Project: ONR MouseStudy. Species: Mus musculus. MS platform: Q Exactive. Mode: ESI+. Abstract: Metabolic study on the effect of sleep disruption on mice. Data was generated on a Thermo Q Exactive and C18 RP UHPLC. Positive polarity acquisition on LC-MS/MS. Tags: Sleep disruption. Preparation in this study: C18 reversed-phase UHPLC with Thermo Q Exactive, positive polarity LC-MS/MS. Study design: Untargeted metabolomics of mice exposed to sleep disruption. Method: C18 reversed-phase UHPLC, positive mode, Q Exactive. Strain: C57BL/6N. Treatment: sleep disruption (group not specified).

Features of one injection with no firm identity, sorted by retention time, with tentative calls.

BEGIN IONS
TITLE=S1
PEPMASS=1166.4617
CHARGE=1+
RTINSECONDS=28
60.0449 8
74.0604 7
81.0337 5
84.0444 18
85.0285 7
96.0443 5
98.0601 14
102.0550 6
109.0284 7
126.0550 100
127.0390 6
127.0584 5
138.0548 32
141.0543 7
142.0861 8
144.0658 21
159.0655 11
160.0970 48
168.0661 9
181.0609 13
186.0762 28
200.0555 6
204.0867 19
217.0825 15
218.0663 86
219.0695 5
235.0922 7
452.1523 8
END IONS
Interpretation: By mass alone: 168.0661 C8H10NO3+, 144.0658 C6H10NO3+, 102.0550 C4H8NO2+, 85.0285 C4H5O2+, 84.0444 C4H6NO+, 74.0604 C3H8NO+, 60.0449 C2H6NO+. Commonly read as 84.0444 (glutamate or glutamine fragment), though other structures fit.

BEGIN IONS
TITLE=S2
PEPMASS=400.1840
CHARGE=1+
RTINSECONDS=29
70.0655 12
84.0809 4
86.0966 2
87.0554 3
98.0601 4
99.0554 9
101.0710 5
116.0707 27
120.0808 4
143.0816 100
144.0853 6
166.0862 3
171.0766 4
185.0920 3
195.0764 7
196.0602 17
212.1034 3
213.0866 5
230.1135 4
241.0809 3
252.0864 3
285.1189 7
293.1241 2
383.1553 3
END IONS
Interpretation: By mass alone: 143.0816 C6H11N2O2+, 116.0707 C5H10NO2+, 99.0554 C4H7N2O+, 70.0655 C4H8N+. Ranked ion formulas (unconfirmed): C16H26N5O7+ (96% of fragment height); C21H26N3O5+ (88% of fragment height).

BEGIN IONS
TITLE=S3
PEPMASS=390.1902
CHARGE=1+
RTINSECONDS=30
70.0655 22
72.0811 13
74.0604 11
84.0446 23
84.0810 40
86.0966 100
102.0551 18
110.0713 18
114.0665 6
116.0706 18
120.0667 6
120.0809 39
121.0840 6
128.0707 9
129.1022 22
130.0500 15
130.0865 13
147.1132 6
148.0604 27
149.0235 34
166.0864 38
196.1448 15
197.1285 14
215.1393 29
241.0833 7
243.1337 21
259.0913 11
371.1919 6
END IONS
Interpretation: By mass alone: 130.0865 C6H12NO2+, 130.0500 C5H8NO3+, 120.0809 C8H10N+, 116.0706 C5H10NO2+, 102.0551 C4H8NO2+, 86.0966 C5H12N+, 84.0810 C5H10N+, 84.0446 C4H6NO+, 74.0604 C3H8NO+, 72.0811 C4H10N+, 70.0655 C4H8N+. Commonly read as 120.0809 (phenylalanine immonium), 86.0966 (leucine or isoleucine immonium), 84.0810 (lysine or pipecolate immonium), though other structures fit.
